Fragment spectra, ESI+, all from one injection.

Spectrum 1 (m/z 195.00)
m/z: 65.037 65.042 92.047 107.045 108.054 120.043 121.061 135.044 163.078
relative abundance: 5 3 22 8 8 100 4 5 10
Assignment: Reads as inorganic or metal-containing ion. A better scan would help confirm this. Elutes at 3.7 min.

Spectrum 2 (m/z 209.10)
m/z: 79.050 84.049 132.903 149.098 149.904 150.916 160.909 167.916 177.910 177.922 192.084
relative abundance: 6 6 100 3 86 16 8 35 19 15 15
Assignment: Reads as inorganic or metal-containing ion. Elutes at 3.7 min.

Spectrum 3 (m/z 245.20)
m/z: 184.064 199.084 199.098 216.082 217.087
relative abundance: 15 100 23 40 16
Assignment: Reads as inorganic or metal-containing ion. A better scan would help confirm this. Elutes at 3.7 min.

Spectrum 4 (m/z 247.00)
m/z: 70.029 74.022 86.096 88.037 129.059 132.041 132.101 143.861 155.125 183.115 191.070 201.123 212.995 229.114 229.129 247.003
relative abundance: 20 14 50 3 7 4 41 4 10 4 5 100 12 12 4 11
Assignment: Reads as inorganic or metal-containing ion. A better scan would help confirm this. Elutes at 3.7 min.

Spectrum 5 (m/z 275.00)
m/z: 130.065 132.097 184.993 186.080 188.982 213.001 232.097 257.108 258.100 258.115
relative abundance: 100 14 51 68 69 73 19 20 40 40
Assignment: Reads as inorganic or metal-containing ion. A better scan would help confirm this. Elutes at 3.7 min.

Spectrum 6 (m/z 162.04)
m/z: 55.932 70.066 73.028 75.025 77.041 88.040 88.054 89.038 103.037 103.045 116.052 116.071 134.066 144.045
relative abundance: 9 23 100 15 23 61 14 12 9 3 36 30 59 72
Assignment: By mass alone: 88.040 C3H6NO2+, 73.028 C3H5O2+. Elutes at 3.7 min.

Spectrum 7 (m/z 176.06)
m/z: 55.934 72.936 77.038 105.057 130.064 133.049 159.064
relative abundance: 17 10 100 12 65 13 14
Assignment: Reads as inorganic or metal-containing ion. A better scan would help confirm this. Elutes at 3.7 min.

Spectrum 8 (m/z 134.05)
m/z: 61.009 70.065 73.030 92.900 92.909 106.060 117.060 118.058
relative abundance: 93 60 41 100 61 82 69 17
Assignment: Reads as inorganic or metal-containing ion. A better scan would help confirm this. Elutes at 3.7 min.

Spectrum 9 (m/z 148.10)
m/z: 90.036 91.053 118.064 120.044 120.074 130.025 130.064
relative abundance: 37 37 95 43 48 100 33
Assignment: Reads as inorganic or metal-containing ion. A better scan would help confirm this. Elutes at 3.7 min.

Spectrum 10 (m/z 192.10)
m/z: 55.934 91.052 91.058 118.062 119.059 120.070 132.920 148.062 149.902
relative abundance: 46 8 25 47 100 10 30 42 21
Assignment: Reads as inorganic or metal-containing ion. A better scan would help confirm this. The spectrum may be mixed. Elutes at 3.7 min.

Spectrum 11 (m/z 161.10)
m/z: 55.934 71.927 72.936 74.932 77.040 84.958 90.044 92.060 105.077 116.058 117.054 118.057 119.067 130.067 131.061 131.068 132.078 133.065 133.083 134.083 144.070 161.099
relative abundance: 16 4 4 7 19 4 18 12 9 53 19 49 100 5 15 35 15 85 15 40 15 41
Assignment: Reads as inorganic or metal-containing ion. A better scan would help confirm this. The spectrum may be mixed. Elutes at 3.7 min.

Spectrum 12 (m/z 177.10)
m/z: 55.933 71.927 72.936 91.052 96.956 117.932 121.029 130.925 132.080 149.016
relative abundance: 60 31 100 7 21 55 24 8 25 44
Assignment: By mass alone: 132.080 C9H10N+. Elutes at 3.7 min.

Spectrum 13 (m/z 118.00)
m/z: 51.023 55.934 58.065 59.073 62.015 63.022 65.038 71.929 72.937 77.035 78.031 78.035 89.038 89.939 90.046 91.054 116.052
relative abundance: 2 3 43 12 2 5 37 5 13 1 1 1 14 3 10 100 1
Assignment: Reads as inorganic or metal-containing ion. A better scan would help confirm this. Elutes at 3.7 min.

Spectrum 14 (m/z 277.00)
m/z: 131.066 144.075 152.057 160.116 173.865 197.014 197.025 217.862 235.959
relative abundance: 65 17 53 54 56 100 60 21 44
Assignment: Reads as inorganic or metal-containing ion. A better scan would help confirm this. Elutes at 3.7 min.

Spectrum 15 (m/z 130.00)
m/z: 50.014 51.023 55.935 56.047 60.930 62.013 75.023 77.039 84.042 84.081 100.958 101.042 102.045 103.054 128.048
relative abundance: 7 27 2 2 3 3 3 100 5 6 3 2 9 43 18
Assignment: Reads as inorganic or metal-containing ion. A better scan would help confirm this. Elutes at 3.7 min.

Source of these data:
Species: Mus musculus
Instrument: ABI Sciex 5600 TripleTOF
Material: serum
Treatment: none (chow diet)
Genotype: Ahr heterozygous (Ahr+/-)
Sample: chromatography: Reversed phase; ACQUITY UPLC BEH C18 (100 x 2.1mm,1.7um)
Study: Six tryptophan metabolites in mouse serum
